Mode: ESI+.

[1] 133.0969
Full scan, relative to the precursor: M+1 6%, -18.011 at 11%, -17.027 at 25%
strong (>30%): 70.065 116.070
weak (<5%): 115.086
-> [M+H]+ of C5H12N2O2, probably Ornithine, NCCCC(N)C(=O)O. Likely class: Carboxylic acids and derivatives. Eluted at 826 s. Energy setting: 50.
Structure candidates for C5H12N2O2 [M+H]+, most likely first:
Ornithine, NCCCC(N)C(=O)O, p=0.83
other, p=0.17
Fragment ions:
70.065 = C4H8N+ (loss of CH5NO2)
115.086 = C5H11N2O+ (loss of H2O)
116.070 = C5H10NO2+ (loss of NH3)

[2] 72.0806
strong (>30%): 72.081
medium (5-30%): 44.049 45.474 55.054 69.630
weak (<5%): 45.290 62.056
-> Ion formula C4H10N+; adduct and structure open. Possibly formed in the source. Eluted at 826 s. Energy setting: 50.
Fragment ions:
44.049 = C2H6N+ (loss of C2H4)
55.054 = C4H7+ (loss of NH3)
72.081 = C4H10N+ (precursor)

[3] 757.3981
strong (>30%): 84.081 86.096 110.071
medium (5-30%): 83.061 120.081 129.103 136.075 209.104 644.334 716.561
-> Fragments with one fitting formula: 120.081 C8H10N+, 110.071 C5H8N3+, 86.096 C5H12N+, 84.081 C5H10N+, 83.061 C4H7N2+. Commonly read as 120.081 (phenylalanine immonium), 110.071 (histidine immonium), 86.096 (leucine or isoleucine immonium), though other structures fit. Formula: undetermined. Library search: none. The spectrum may be mixed. Eluted at 827 s. Energy setting: 50.

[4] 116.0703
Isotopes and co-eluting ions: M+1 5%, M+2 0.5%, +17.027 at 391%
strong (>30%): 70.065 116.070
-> [M+H]+ of C5H9NO2; probably Proline, O=C(O)C1CCCN1 or a near isomer. Likely class: Carboxylic acids and derivatives. Eluted at 827 s. Energy setting: 50.
Structure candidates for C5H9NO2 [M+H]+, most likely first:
Proline, O=C(O)C1CCCN1, p=0.46
other, p=0.54
Fragment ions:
70.065 = C4H8N+ (loss of CH2O2)
116.070 = C5H10NO2+ (precursor)

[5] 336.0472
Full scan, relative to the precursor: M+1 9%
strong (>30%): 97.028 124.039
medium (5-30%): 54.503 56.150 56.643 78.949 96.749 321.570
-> nicotinate mononucleotide, O=C([O-])c1ccc[n+](C2OC(COP(=O)(O)O)C(O)C2O)c1; C11H14NO9P, [M+H]+. No standard was run. Eluted at 827 s. Energy setting: 50.
Structure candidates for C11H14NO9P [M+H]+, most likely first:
nicotinate mononucleotide, O=C([O-])c1ccc[n+](C2OC(COP(=O)(O)O)C(O)C2O)c1, p=0.96
other, p=0.04
Fragment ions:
97.028 = C5H5O2+
124.039 = C6H6NO2+

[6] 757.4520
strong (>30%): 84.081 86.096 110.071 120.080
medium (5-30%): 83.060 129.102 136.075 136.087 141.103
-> Fragments with one fitting formula: 136.087 C7H10N3+, 129.102 C6H13N2O+, 120.080 C8H10N+, 110.071 C5H8N3+, 86.096 C5H12N+, 84.081 C5H10N+, 83.060 C4H7N2+. Commonly read as 120.080 (phenylalanine immonium), 110.071 (histidine immonium), 86.096 (leucine or isoleucine immonium), though other structures fit. Formula: undetermined. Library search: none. The spectrum may be mixed. Eluted at 827 s. Energy setting: 50.

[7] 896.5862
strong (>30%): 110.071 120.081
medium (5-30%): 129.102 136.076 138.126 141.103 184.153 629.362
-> Fragments with one fitting formula: 136.076 C8H10NO+, 129.102 C6H13N2O+, 110.071 C5H8N3+. Commonly read as 110.071 (histidine immonium), though other structures fit. Formula: undetermined. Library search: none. The spectrum may be mixed. Eluted at 828 s. Energy setting: 50.

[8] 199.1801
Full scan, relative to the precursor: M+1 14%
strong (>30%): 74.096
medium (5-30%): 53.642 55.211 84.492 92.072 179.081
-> Likely formula C11H22N2O ([M+H]+, ion C11H23N2O+). Some main peaks are unassigned, so the spectrum may be mixed. Eluted at 828 s. Energy setting: 50.

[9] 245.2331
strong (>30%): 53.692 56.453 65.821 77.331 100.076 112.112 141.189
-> Ion formula C12H29N4O+; adduct and structure open. This scan alone may not settle the call. Some main peaks are unassigned, so the spectrum may be mixed. Eluted at 828 s. Energy setting: 50.

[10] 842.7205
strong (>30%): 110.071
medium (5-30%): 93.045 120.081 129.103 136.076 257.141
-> Best ion formula, uncertain: C53H96NO6+. This scan alone may not settle the call. Some main peaks are unassigned, so the spectrum may be mixed. Eluted at 829 s. Energy setting: 50.

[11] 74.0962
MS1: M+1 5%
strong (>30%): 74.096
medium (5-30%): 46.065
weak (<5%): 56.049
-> Ion formula C4H12N+; adduct and structure open. Likely class: Organonitrogen compounds. Possibly formed in the source. Eluted at 829 s. Energy setting: 50.
Fragment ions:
46.065 = C2H8N+ (loss of C2H4)
74.096 = C4H12N+ (precursor)

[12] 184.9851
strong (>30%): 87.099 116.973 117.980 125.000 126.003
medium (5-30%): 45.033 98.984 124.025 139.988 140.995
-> Reads as inorganic or metal-containing ion. This scan alone may not settle the call. The spectrum may be mixed. Eluted at 829 s. Energy setting: 50.

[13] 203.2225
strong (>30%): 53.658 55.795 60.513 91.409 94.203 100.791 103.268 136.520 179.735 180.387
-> Ion formula C10H27N4+; adduct and structure open. This scan alone may not settle the call. Some main peaks are unassigned, so the spectrum may be mixed. Eluted at 829 s. Energy setting: 50.

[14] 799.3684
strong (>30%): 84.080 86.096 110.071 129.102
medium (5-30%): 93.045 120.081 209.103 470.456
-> Fragments with one fitting formula: 129.102 C6H13N2O+, 120.081 C8H10N+, 110.071 C5H8N3+, 93.045 C5H5N2+, 86.096 C5H12N+, 84.080 C5H10N+. Commonly read as 120.081 (phenylalanine immonium), 110.071 (histidine immonium), 86.096 (leucine or isoleucine immonium), though other structures fit. Formula: undetermined. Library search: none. The spectrum may be mixed. Eluted at 829 s. Energy setting: 50.

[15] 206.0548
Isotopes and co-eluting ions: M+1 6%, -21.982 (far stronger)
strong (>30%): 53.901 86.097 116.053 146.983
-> Best ion formula, uncertain: C5H14NNaO4P+. Eluted at 829 s. Energy setting: 50.

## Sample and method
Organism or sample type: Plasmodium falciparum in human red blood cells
MS platform: Thermo Orbitrap Exploris 240
Treatment: vehicle (DMSO)
Health: infected
Material: red blood cells
Time: 12 h
Strain: PfD7-GFP
This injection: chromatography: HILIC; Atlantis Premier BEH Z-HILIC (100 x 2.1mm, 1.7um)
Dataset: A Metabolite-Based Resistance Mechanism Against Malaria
